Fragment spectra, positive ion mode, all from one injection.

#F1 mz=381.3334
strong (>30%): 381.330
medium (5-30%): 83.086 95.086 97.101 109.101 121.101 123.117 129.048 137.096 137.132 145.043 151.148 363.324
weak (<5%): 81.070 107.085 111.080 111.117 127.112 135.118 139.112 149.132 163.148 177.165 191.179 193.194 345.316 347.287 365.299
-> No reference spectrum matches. No confident formula. Neutral losses: H2O to 363.324. Low-mass fragments fit 163.148 C12H19+, 151.148 C11H19+, 149.132 C11H17+, 139.112 C9H15O+, 137.132 C10H17+, 137.096 C9H13O+, 127.112 C8H15O+, 123.117 C9H15+, 121.101 C9H13+, 111.117 C8H15+, 111.080 C7H11O+, 109.101 C8H13+, 107.085 C8H11+, 97.101 C7H13+, 95.086 C7H11+, 83.086 C6H11+, 81.070 C6H9+. Retention time: 7.3 min.

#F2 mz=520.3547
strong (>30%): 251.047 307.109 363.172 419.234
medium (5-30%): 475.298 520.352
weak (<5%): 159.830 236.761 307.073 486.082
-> [M+NH4]+ of C30H47O4P; best candidate, uncertain: bis(2,4-ditert-butylphenyl) ethyl phosphate, CCOP(=O)(Oc1ccc(C(C)(C)C)cc1C(C)(C)C)Oc1ccc(C(C)(C)C)cc1C(C)(C)C. Retention time: 7.2 min.
Structure candidates for C30H47O4P [M+NH4]+, most likely first: 0.65 bis(2,4-ditert-butylphenyl) ethyl phosphate, CCOP(=O)(Oc1ccc(C(C)(C)C)cc1C(C)(C)C)Oc1ccc(C(C)(C)C)cc1C(C)(C)C; 0.35 something else
Fragment ions: 251.047 C12H12O4P+; 307.109 C16H20O4P+; 363.172 C20H28O4P+; 419.234 C24H36O4P+; 475.298 C28H44O4P+ loss of C2H7N; 520.352 C30H51NO4P+ (precursor)

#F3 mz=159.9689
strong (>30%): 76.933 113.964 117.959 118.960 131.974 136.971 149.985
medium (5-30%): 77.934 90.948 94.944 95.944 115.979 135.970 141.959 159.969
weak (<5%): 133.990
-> Reads as inorganic or metal-containing ion. Retention time: 9.7 min.

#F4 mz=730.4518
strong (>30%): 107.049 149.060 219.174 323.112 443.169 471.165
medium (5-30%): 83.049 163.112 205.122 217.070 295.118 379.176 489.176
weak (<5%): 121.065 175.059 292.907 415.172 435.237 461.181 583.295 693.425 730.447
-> C41H64NO10+; most likely C41H60O10 as [M+NH4]+. No structure assigned. Retention time: 7.8 min.
Structure candidates for C41H60O10 [M+NH4]+, most likely first: 0.43 CC(C)(C)c1cc(CCC(=O)OCC(COC=O)(COC=O)COC(=O)CCc2cc(C(C)(C)C)c(O)c(C(C)(C)C)c2)cc(C(C)(C)C)c1O; 0.05 CC(C)(C)c1cc(CCC(=O)OCC(C)(C)C2OCC3(COC(C(C)(C)COC(=O)CCc4ccc(O)cc4)OC3)CO2)cc(C(C)(C)C)c1O (in silico); 0.52 something else
Fragment ions: 83.049 C5H7O+; 107.049 C7H7O+; 149.060 C9H9O2+; 163.112 C11H15O+; 205.122 C13H17O2+; 217.070 C9H13O6+; 219.174 C15H23O+; 295.118 C15H19O6+; 323.112 C16H19O7+; 379.176 C20H27O7+; 443.169 C24H27O8+; 489.176 C25H29O10+; 730.447 C41H64NO10+ (precursor)

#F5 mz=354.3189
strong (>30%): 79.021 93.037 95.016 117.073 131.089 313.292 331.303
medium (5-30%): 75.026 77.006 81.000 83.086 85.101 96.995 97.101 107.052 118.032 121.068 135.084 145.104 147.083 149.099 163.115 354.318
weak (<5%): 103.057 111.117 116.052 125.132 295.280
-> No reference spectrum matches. No confident formula. Low-mass fragments fit 97.101 C7H13+, 85.101 C6H13+, 83.086 C6H11+. Retention time: 7.6 min.

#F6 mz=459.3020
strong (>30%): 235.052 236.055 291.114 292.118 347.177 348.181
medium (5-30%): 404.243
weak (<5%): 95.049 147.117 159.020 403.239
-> Composition C28H44O3P+; not identified further. This scan alone may not settle the call. Some main peaks are unassigned, so the spectrum may be mixed. Retention time: 8.4 min.

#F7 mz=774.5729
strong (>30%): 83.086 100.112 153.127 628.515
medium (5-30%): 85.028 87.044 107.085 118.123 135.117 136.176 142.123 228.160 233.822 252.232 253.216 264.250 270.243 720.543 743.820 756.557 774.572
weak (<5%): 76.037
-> Likely Rhizoleucinoside, CCCCCCCC(CC(=O)NC(CO)CC(C)C)OC(=O)CC(CCCCCCC)OC(=O)CC(CCCCCCC)OC1OC(C)C(O)C(O)C1O or a close isomer (C42H79NO11, [M+H]+). Retention time: 7.6 min.
Structure candidates for C42H79NO11 [M+H]+, most likely first: 0.71 Rhizoleucinoside, CCCCCCCC(CC(=O)NC(CO)CC(C)C)OC(=O)CC(CCCCCCC)OC(=O)CC(CCCCCCC)OC1OC(C)C(O)C(O)C1O; 0.29 something else
Fragment ions: 83.086 C6H11+; 85.028 C4H5O2+; 87.044 C4H7O2+; 100.112 C6H14N+; 107.085 C8H11+; 118.123 C6H16NO+; 135.117 C10H15+; 142.123 C8H16NO+; 153.127 C10H17O+; 228.160 C12H22NO3+; 252.232 C16H30NO+; 253.216 C16H29O2+; 270.243 C16H32NO2+; 628.515 C36H70NO7+; 720.543 C42H74NO8+ loss of 3 H2O; 774.572 C42H80NO11+ (precursor)

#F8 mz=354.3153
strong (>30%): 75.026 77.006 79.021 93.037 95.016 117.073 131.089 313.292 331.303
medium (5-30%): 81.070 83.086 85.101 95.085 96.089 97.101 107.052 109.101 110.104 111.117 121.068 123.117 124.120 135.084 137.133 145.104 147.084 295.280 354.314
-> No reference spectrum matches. No confident formula. Low-mass fragments fit 137.133 C10H17+, 123.117 C9H15+, 111.117 C8H15+, 109.101 C8H13+, 97.101 C7H13+, 95.085 C7H11+, 85.101 C6H13+, 83.086 C6H11+, 81.070 C6H9+. Retention time: 7.7 min.

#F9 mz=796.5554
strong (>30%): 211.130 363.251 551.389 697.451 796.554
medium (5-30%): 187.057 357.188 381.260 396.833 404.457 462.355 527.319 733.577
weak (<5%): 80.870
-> C42H79NNaO11+; most likely C42H79NO11 as [M+Na]+. No structure assigned. Retention time: 7.7 min.
Structure candidates for C42H79NO11 [M+Na]+, most likely first: 0.43 Rhizoleucinoside, CCCCCCCC(CC(=O)NC(CO)CC(C)C)OC(=O)CC(CCCCCCC)OC(=O)CC(CCCCCCC)OC1OC(C)C(O)C(O)C1O; 0.57 something else
Fragment ions: 187.057 C6H12NaO5+; 211.130 C10H20NaO3+; 357.188 C16H30NaO7+; 363.251 C20H36NaO4+; 381.260 C20H38NaO5+; 462.355 C26H49NNaO4+; 527.319 C26H48NaO9+; 697.451 C36H66NaO11+ loss of C6H13N; 796.554 C42H79NNaO11+ (precursor)

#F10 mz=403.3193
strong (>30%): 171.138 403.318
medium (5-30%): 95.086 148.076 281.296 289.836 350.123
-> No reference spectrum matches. Formula candidates: C26H43O3+, score 0.10. Low-mass fragments fit 171.138 C10H19O2+. Retention time: 7.4 min.

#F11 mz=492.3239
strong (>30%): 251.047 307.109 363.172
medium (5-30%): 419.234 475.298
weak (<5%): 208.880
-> [M+NH4]+ of C28H43O4P; best candidate, uncertain: bis(2,4-ditert-butylphenyl) hydrogen phosphate, CC(C)(C)c1ccc(OP(=O)(O)Oc2ccc(C(C)(C)C)cc2C(C)(C)C)c(C(C)(C)C)c1. Retention time: 7.2 min.
Structure candidates for C28H43O4P [M+NH4]+, most likely first: 0.64 bis(2,4-ditert-butylphenyl) hydrogen phosphate, CC(C)(C)c1ccc(OP(=O)(O)Oc2ccc(C(C)(C)C)cc2C(C)(C)C)c(C(C)(C)C)c1; 0.04 bis(2,6-ditert-butylphenyl) hydrogen phosphate, CC(C)(C)c1cccc(C(C)(C)C)c1OP(=O)(O)Oc1c(C(C)(C)C)cccc1C(C)(C)C; 0.03 bis(3,5-ditert-butylphenyl) hydrogen phosphate, CC(C)(C)c1cc(OP(=O)(O)Oc2cc(C(C)(C)C)cc(C(C)(C)C)c2)cc(C(C)(C)C)c1; 0.29 something else
Fragment ions: 251.047 C12H12O4P+; 307.109 C16H20O4P+; 363.172 C20H28O4P+; 419.234 C24H36O4P+ loss of C4H11N; 475.298 C28H44O4P+ loss of NH3

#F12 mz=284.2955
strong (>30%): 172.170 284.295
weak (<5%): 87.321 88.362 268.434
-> Composition C18H38NO+; not identified further. May be an in-source fragment. Retention time: 7.3 min.
Fragment ions: 172.170 C10H22NO+; 284.295 C18H38NO+ (precursor)

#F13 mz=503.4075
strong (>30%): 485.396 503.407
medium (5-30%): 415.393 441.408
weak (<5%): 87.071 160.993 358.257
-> C30H56NaO4+; most likely C30H56O4 as [M+Na]+. No structure assigned. Retention time: 8.1 min.
Fragment ions: 441.408 C29H54NaO+ loss of CH2O3; 485.396 C30H54NaO3+ loss of H2O; 503.407 C30H56NaO4+ (precursor)

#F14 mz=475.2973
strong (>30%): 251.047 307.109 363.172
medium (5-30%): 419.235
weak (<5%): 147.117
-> [M+H]+ of C28H43O4P; best candidate, uncertain: bis(2,4-ditert-butylphenyl) hydrogen phosphate, CC(C)(C)c1ccc(OP(=O)(O)Oc2ccc(C(C)(C)C)cc2C(C)(C)C)c(C(C)(C)C)c1. Class: Organic phosphoric acids and derivatives. Retention time: 7.2 min.
Structure candidates for C28H43O4P [M+H]+, most likely first: 0.59 bis(2,4-ditert-butylphenyl) hydrogen phosphate, CC(C)(C)c1ccc(OP(=O)(O)Oc2ccc(C(C)(C)C)cc2C(C)(C)C)c(C(C)(C)C)c1; 0.41 something else
Fragment ions: 251.047 C12H12O4P+; 307.109 C16H20O4P+; 363.172 C20H28O4P+; 419.235 C24H36O4P+ loss of C4H8

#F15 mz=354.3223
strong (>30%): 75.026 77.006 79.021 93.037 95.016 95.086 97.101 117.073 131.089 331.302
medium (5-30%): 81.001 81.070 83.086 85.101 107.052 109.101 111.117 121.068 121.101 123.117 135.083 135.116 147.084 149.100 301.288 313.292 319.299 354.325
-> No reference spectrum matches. No confident formula. Low-mass fragments fit 135.116 C10H15+, 123.117 C9H15+, 121.101 C9H13+, 111.117 C8H15+, 109.101 C8H13+, 97.101 C7H13+, 95.086 C7H11+, 85.101 C6H13+, 83.086 C6H11+, 81.070 C6H9+. Retention time: 7.2 min.

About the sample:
Mass spectrometer: Q Exactive
Run details: run type: blank
Title: Homechem LCMS data
